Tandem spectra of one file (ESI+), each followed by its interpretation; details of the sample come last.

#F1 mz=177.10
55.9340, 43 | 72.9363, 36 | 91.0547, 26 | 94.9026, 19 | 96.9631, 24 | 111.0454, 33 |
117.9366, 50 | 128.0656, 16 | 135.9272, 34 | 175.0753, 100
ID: Likely inorganic or metal-containing ion. This scan alone may not settle the call. Estimated probability 0.78. tR 507 s.

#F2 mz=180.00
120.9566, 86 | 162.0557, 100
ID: Likely inorganic or metal-containing ion. This scan alone may not settle the call. Estimated probability 0.78. tR 508 s.

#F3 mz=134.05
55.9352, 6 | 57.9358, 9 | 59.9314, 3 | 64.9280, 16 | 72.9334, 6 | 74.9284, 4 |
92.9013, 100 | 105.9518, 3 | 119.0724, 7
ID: Likely inorganic or metal-containing ion. Estimated probability 0.80. tR 514 s.

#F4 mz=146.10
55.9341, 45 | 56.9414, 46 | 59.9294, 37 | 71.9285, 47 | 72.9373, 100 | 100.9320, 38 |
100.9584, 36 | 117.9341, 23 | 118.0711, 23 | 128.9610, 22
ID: Likely inorganic or metal-containing ion. Estimated probability 0.80. tR 514 s.

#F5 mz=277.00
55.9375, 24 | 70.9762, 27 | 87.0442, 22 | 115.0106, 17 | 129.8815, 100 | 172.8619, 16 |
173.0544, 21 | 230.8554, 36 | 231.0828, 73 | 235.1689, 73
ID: Likely inorganic or metal-containing ion. This scan alone may not settle the call. Estimated probability 0.78. tR 515 s.

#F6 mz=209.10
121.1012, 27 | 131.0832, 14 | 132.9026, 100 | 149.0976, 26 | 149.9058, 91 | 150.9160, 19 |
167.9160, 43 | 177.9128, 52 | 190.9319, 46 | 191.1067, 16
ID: Likely inorganic or metal-containing ion. Estimated probability 0.80. tR 515 s.

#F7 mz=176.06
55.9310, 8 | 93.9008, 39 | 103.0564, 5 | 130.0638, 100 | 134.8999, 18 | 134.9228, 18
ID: Likely inorganic or metal-containing ion. This scan alone may not settle the call. Estimated probability 0.78. tR 521 s.

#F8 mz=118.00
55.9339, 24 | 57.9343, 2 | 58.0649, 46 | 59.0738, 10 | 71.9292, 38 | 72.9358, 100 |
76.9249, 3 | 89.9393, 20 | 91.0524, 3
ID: Likely inorganic or metal-containing ion. Estimated probability 0.80. tR 522 s.

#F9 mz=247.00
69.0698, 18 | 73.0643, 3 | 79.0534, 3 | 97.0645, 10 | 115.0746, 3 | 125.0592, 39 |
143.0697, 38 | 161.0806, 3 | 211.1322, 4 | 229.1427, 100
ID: Likely inorganic or metal-containing ion. This scan alone may not settle the call. Estimated probability 0.78. tR 525 s.

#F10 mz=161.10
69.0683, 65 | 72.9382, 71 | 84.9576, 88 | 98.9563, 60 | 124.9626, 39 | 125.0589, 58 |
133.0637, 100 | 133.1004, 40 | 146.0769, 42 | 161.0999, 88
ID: Likely inorganic or metal-containing ion. This scan alone may not settle the call. Estimated probability 0.78. tR 526 s.

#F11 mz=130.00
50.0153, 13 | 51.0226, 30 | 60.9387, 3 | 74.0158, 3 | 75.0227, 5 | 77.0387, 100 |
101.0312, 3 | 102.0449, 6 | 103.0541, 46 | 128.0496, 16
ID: Likely inorganic or metal-containing ion. This scan alone may not settle the call. Estimated probability 0.78. tR 527 s.

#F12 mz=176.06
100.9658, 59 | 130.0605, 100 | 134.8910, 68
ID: Likely inorganic or metal-containing ion. This scan alone may not settle the call. Estimated probability 0.78. tR 528 s.

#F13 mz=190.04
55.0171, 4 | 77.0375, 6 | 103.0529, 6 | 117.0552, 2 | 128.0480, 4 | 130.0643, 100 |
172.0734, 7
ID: Likely inorganic or metal-containing ion. This scan alone may not settle the call. Estimated probability 0.78. tR 528 s.

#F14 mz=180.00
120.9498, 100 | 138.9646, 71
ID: Likely inorganic or metal-containing ion. This scan alone may not settle the call. Estimated probability 0.78. tR 532 s.

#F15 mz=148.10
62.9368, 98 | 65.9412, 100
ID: Likely inorganic or metal-containing ion. This scan alone may not settle the call. Estimated probability 0.78. tR 533 s.

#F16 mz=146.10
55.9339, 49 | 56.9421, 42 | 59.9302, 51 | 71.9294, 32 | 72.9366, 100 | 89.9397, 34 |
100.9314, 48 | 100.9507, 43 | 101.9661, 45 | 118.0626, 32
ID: Likely inorganic or metal-containing ion. Estimated probability 0.80. tR 536 s.

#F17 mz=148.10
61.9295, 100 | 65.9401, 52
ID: Likely inorganic or metal-containing ion. This scan alone may not settle the call. Estimated probability 0.78. tR 538 s.

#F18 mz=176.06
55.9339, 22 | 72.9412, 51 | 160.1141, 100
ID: Likely inorganic or metal-containing ion. This scan alone may not settle the call. Estimated probability 0.78. tR 540 s.

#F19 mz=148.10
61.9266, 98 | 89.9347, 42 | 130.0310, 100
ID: Likely inorganic or metal-containing ion. This scan alone may not settle the call. Estimated probability 0.78. tR 540 s.

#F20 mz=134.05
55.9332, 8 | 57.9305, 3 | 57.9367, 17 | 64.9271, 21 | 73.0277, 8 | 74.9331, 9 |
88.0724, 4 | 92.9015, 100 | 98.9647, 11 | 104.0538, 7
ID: Likely inorganic or metal-containing ion. This scan alone may not settle the call. Estimated probability 0.78. tR 542 s.

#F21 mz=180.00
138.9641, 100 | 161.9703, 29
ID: Likely inorganic or metal-containing ion. This scan alone may not settle the call. Estimated probability 0.78. tR 544 s.

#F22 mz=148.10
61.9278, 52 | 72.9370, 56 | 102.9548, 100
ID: Likely inorganic or metal-containing ion. This scan alone may not settle the call. Estimated probability 0.78. tR 545 s.

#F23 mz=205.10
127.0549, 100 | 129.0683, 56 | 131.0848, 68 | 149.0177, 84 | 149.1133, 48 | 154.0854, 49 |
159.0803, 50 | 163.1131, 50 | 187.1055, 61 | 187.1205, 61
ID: Unknown. The spectrum may be mixed. tR 546 s.

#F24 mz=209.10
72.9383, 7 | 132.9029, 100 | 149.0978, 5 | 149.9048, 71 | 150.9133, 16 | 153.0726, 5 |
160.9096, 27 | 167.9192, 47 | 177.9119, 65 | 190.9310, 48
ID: Likely inorganic or metal-containing ion. Estimated probability 0.80. tR 546 s.

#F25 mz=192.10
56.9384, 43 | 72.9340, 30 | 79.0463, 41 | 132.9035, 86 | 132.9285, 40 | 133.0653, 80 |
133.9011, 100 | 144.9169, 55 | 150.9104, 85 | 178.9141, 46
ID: Likely inorganic or metal-containing ion. This scan alone may not settle the call. Estimated probability 0.78. tR 547 s.

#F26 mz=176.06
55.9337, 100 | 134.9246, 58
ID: Likely inorganic or metal-containing ion. This scan alone may not settle the call. Estimated probability 0.78. tR 549 s.

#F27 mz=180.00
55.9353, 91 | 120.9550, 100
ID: Likely inorganic or metal-containing ion. This scan alone may not settle the call. Estimated probability 0.78. tR 551 s.

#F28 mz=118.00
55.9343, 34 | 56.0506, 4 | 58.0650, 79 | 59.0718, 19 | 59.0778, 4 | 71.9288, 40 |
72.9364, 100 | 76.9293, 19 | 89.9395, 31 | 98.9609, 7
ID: Likely inorganic or metal-containing ion. Estimated probability 0.80. tR 555 s.

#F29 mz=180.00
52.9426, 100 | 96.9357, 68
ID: Likely inorganic or metal-containing ion. This scan alone may not settle the call. Estimated probability 0.78. tR 556 s.

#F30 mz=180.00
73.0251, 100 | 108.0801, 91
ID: Likely inorganic or metal-containing ion. This scan alone may not settle the call. Estimated probability 0.78. tR 558 s.

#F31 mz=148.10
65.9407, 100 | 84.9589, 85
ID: Likely inorganic or metal-containing ion. This scan alone may not settle the call. Estimated probability 0.78. tR 562 s.

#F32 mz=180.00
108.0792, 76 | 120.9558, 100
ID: Likely inorganic or metal-containing ion. This scan alone may not settle the call. Estimated probability 0.78. tR 563 s.

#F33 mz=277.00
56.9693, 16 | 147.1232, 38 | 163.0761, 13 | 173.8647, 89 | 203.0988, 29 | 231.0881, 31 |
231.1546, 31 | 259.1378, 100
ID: Likely inorganic or metal-containing ion. This scan alone may not settle the call. Estimated probability 0.78. tR 565 s.

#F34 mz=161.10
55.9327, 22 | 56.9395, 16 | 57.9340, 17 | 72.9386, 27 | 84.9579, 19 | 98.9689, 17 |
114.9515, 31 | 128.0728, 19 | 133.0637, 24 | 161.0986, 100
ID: Likely inorganic or metal-containing ion. This scan alone may not settle the call. Estimated probability 0.78. tR 567 s.

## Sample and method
Sample origin: Mus musculus
MS platform: ABI Sciex 5600 TripleTOF
Genotype: wild type
Treatment: PCB126
Material: serum
Run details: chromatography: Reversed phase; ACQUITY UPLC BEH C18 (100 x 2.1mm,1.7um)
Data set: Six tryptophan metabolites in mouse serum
